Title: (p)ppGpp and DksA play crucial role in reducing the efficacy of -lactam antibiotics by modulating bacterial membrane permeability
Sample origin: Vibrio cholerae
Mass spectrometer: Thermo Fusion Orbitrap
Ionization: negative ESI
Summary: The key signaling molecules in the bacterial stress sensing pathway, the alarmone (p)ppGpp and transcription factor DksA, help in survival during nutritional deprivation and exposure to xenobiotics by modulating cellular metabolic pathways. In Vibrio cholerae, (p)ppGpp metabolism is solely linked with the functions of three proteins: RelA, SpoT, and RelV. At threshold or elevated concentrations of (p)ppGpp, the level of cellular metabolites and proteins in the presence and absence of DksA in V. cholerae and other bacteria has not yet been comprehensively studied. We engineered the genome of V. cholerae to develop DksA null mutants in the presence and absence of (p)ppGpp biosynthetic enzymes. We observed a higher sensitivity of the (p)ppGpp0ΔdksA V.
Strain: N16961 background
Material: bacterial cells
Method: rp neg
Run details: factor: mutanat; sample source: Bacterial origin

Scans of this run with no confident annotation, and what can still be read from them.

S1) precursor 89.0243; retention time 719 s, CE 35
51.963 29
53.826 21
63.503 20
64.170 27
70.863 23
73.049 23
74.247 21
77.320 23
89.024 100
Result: Tentative composition C3H5O3-. May be an in-source fragment. Some main peaks are unassigned, so the spectrum may be mixed.

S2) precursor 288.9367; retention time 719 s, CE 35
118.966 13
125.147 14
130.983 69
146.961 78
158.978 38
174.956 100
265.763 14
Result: Likely inorganic or metal-containing ion. (p = 0.80)

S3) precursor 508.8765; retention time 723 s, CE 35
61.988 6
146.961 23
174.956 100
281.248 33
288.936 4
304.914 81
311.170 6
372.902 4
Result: Likely inorganic or metal-containing ion. (p = 0.80)

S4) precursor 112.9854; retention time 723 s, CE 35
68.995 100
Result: [M-H]- of C2HF3O2, probably Trifluoroacetic acid, O=C(O)C(F)(F)F. Likely class: Carboxylic acids and derivatives. A better scan would help confirm this. (p = 0.77).
Assigned peaks: m/z 68.995 CF3- loss of CO2
Candidates for C2HF3O2 [M-H]-, with the chance of each: Trifluoroacetic acid, O=C(O)C(F)(F)F, p=0.77; other, p=0.23

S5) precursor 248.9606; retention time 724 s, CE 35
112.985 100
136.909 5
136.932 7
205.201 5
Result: Likely inorganic or metal-containing ion. A better scan would help confirm this. (p = 0.78)

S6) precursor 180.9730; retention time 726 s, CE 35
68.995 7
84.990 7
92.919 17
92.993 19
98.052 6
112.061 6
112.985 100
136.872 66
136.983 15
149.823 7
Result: [M-H+HCOONa]- of C2HF3O2, probably Trifluoroacetic acid, O=C(O)C(F)(F)F. Likely class: Carboxylic acids and derivatives. This ion alone may not settle the call. (p = 0.75).
Assigned peaks: m/z 68.995 CF3-; m/z 84.990 CF3O- loss of C2HNaO3; m/z 112.985 C2F3O2- loss of CHNaO2; m/z 136.983 C2HF3NaO2- loss of CO2

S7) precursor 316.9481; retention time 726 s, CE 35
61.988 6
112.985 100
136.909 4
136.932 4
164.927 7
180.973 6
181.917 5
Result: Likely inorganic or metal-containing ion. (p = 0.80)

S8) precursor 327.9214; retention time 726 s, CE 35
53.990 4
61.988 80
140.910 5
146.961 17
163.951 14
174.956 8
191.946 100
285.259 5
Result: Likely inorganic or metal-containing ion. (p = 0.80)

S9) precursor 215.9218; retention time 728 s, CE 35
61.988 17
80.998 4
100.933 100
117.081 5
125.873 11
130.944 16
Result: Likely inorganic or metal-containing ion. (p = 0.80)

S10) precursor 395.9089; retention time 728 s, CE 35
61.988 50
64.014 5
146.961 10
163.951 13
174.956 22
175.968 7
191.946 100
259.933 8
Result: Likely inorganic or metal-containing ion. (p = 0.80)

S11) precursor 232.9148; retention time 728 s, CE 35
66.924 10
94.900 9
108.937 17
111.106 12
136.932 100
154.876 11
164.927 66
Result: Likely inorganic or metal-containing ion. (p = 0.80)

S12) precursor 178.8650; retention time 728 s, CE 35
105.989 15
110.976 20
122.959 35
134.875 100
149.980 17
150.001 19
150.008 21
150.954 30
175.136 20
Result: Likely inorganic or metal-containing ion. (p = 0.80) The spectrum may be mixed.

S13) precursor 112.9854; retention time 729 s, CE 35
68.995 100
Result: [M-H]- of C2HF3O2, probably Trifluoroacetic acid, O=C(O)C(F)(F)F. (p = 0.81).
Assigned peaks: m/z 68.995 CF3- loss of CO2
Candidates for C2HF3O2 [M-H]-, with the chance of each: Trifluoroacetic acid, O=C(O)C(F)(F)F, p=0.81; other, p=0.19

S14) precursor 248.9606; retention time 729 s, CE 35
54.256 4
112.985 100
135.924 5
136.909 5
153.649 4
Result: Likely inorganic or metal-containing ion. A better scan would help confirm this. (p = 0.78)

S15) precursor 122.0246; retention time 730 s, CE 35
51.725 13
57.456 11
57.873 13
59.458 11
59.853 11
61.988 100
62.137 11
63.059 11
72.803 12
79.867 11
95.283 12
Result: Tentative composition C6H4NO2-. A better scan would help confirm this. Some main peaks are unassigned, so the spectrum may be mixed.
